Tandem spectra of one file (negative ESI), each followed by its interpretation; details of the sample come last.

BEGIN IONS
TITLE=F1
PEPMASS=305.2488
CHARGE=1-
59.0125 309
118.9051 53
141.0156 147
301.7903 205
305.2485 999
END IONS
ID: Likely formula C20H34O2 ([M-H]-, ion C20H33O2-). RT = 7.2 min Collision energy 40.

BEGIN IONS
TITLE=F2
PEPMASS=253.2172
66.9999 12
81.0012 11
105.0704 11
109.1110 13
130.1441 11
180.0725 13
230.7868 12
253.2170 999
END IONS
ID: Ion formula C16H29O2-; adduct and structure open. RT = 7.2 min Collision energy 40.

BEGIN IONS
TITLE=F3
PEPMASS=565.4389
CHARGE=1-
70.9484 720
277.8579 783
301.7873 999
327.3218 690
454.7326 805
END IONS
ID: Tentative composition C35H62ClO3-. This ion alone may not settle the call. Some main peaks are unassigned, so the spectrum may be mixed. RT = 7.2 min Collision energy 40.

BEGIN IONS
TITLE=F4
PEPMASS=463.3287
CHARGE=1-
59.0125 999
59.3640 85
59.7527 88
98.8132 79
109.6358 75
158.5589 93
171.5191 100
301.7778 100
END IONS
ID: Tentative composition C24H47O8-. A better scan would help confirm this. RT = 7.2 min Collision energy 40.

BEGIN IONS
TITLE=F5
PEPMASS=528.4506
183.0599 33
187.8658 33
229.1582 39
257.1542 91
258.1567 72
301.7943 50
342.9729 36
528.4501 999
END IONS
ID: Tentative composition C35H59O3-. The selected precursor is its M+1 isotope peak. RT = 7.3 min Collision energy 40.

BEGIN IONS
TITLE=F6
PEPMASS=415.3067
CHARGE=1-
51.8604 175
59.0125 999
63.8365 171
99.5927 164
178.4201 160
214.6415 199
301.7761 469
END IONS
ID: Tentative composition C23H43O6-. A better scan would help confirm this. Some main peaks are unassigned, so the spectrum may be mixed. RT = 7.3 min Collision energy 40.

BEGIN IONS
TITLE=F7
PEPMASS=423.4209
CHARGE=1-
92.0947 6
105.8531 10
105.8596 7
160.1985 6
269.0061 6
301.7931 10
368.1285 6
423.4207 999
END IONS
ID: Tentative composition C28H55O2-. RT = 7.2 min Collision energy 40.

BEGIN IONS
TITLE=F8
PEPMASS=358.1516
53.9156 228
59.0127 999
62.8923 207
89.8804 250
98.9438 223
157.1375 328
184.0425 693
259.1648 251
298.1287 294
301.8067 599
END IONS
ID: Tentative composition C16H24NO8-. Some main peaks are unassigned, so the spectrum may be mixed. RT = 7.2 min Collision energy 40.

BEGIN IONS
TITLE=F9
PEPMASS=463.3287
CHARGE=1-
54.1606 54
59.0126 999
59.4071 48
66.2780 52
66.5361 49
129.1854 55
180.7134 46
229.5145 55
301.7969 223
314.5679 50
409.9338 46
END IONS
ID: Tentative composition C24H47O8-. A better scan would help confirm this. RT = 7.2 min Collision energy 40.

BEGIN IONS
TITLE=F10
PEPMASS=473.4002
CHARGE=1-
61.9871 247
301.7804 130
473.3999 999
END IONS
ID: Tentative composition C31H53O3-. A better scan would help confirm this. RT = 7.2 min Collision energy 40.

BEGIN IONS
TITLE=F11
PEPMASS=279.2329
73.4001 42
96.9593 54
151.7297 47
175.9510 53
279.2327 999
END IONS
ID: Tentative composition C18H31O2-. A better scan would help confirm this. RT = 7.2 min Collision energy 40.

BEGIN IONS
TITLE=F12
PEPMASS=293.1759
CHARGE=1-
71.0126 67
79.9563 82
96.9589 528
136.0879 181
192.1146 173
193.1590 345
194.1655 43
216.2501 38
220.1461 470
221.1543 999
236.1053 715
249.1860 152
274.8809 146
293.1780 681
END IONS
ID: Neutral losses: CO2 to 249.1860. RT = 7.3 min Collision energy 40.

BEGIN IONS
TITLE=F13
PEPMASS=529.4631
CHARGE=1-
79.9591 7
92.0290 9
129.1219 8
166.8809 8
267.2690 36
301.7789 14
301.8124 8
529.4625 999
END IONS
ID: Tentative composition C35H61O3-. RT = 7.2 min Collision energy 40.

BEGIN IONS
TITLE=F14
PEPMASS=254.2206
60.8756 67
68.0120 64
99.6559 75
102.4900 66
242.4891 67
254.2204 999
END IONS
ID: Ion formula C16H29O2-; adduct and structure open. The selected precursor is its M+1 isotope peak. RT = 7.3 min Collision energy 40.

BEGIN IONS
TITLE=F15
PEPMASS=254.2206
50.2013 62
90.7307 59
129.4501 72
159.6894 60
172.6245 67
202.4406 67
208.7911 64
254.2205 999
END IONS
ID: Ion formula C16H29O2-; adduct and structure open. The selected precursor is its M+1 isotope peak. RT = 7.2 min Collision energy 40.

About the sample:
Instrument: Thermo Q Exactive HF hybrid Orbitrap
Run type: blank
Study: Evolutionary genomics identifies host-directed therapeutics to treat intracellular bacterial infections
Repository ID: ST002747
